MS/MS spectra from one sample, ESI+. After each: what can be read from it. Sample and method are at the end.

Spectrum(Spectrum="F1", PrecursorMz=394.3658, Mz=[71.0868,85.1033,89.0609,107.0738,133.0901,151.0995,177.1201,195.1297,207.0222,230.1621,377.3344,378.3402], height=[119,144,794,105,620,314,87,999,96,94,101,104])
By mass alone: 89.0609 C4H9O2+, 71.0868 C5H11+. Elutes at 458 s.

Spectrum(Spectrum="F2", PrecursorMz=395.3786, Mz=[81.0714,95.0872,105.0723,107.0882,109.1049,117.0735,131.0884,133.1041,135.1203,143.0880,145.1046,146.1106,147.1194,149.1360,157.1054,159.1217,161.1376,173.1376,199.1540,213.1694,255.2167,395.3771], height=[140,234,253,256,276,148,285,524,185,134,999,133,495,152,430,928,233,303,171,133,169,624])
By mass alone: 95.0872 C7H11+, 81.0714 C6H9+. Elutes at 472 s.

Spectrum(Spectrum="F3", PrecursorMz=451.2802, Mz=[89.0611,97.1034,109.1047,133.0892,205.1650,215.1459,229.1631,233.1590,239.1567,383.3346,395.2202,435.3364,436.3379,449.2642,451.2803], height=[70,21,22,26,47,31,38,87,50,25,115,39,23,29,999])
Ion formula probably C27H40NaO4+. This ion alone may not settle the call. Elutes at 470 s.

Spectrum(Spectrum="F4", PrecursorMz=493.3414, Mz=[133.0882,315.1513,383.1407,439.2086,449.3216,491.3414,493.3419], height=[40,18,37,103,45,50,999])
Ion formula probably C29H46N2NaO3+. This ion alone may not settle the call. Elutes at 481 s.

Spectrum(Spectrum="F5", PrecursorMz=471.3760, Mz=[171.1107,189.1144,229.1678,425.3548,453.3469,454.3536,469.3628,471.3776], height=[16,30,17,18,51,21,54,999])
Ion formula probably C29H52NaO3+. This ion alone may not settle the call. Elutes at 474 s.

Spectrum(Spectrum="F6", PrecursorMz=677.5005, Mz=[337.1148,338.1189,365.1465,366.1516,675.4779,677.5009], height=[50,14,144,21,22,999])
Ion formula probably C40H69O8+. This ion alone may not settle the call. Elutes at 462 s.

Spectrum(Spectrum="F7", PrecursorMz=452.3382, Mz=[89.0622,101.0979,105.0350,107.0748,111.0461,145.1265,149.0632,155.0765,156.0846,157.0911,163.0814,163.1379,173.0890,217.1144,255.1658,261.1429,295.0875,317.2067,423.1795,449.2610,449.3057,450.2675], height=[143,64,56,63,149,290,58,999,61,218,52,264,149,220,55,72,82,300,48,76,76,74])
By mass alone: 111.0461 C6H7O2+, 101.0979 C6H13O+. Elutes at 399 s.

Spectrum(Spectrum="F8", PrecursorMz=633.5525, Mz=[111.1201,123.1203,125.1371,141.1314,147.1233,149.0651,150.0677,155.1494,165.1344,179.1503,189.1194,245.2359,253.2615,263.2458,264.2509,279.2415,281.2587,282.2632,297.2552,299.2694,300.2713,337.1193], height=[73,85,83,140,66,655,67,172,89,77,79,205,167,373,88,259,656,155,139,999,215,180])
No annotation. Elutes at 373 s.

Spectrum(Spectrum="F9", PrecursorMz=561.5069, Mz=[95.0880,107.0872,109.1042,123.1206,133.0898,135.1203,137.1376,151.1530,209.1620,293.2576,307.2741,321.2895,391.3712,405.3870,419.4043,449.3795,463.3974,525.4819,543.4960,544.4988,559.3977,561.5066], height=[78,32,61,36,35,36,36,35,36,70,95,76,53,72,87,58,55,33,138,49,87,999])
Neutral losses: H2O to 543.4960, 2 H2O to 525.4819. By mass alone: 107.0872 C8H11+. Elutes at 410 s.

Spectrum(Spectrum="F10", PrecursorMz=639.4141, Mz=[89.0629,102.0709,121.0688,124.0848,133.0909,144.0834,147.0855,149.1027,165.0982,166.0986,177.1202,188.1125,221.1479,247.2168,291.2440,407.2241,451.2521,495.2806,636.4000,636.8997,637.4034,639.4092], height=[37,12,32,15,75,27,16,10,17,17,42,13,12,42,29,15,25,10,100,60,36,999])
Ion formula probably C33H60NaO10+. This scan alone may not settle the call. Elutes at 420 s.

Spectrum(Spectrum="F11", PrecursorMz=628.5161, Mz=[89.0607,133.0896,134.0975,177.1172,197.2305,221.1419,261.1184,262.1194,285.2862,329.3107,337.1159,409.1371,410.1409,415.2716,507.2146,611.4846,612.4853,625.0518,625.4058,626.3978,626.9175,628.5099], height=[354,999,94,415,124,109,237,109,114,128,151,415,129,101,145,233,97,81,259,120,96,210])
By mass alone: 89.0607 C4H9O2+. Elutes at 468 s.

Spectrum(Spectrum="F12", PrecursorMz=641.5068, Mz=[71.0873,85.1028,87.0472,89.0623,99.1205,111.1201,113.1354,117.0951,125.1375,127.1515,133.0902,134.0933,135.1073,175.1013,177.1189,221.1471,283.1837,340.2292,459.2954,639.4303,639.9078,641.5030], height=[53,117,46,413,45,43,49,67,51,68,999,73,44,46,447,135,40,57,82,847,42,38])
By mass alone: 85.1028 C6H13+, 71.0873 C5H11+. Elutes at 434 s.

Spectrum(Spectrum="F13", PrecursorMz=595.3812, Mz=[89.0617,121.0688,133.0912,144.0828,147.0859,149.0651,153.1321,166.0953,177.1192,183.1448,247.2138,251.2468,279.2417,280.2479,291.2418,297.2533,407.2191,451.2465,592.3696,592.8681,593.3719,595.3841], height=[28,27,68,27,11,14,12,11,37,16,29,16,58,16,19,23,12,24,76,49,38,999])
Ion formula probably C31H56NaO9+. This scan alone may not settle the call. Elutes at 426 s.

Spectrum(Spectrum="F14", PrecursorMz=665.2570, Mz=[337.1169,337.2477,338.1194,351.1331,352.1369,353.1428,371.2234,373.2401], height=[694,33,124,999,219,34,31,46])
Ranked ion formulas (unconfirmed): C34H42NaO12+ (score 0.10, explains 100%). Elutes at 380 s.

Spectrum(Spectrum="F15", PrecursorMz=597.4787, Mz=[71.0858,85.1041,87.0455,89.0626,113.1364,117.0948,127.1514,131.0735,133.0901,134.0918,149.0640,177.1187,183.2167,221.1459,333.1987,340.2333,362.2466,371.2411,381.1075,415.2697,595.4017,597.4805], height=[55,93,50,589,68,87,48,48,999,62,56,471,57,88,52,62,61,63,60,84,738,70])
By mass alone: 87.0455 C4H7O2+, 71.0858 C5H11+. Elutes at 435 s.

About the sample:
Sample origin: Homo sapiens
Acquired on: maXis
Preparation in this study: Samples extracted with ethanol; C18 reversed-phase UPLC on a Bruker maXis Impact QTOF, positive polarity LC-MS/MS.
Clinical group: healthy late preterm infant
Method: C18 RP-UPLC maXis Impact positive mode
Material: skin swab
Repository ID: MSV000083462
